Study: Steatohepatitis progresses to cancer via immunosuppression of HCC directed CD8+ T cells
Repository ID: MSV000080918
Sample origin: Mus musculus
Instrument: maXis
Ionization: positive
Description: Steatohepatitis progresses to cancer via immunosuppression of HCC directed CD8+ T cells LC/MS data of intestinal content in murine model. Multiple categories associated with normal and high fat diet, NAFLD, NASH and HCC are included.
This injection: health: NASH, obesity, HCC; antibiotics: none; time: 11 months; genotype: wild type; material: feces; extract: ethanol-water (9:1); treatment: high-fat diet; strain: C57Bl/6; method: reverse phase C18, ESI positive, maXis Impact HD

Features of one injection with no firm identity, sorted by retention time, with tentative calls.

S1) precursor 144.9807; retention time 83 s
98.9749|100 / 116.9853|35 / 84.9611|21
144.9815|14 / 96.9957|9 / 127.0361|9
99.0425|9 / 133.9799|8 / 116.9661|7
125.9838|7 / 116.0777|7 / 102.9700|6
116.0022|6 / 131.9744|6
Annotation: Reads as inorganic or metal-containing ion. Confidence 0.80.

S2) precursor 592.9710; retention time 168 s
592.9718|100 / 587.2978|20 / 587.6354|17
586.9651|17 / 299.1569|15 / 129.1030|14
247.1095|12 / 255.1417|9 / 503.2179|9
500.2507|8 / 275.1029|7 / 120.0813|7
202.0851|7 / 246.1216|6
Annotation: Small ions: 129.1030 C6H13N2O+, 120.0813 C8H10N+. Often a marker: 120.0813 (phenylalanine immonium); isomers are possible.

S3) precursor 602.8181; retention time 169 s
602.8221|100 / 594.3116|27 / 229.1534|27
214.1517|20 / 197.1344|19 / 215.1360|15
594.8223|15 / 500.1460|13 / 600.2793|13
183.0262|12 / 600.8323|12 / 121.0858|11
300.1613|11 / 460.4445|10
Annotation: Small ions: 121.0858 C5H13O3+.
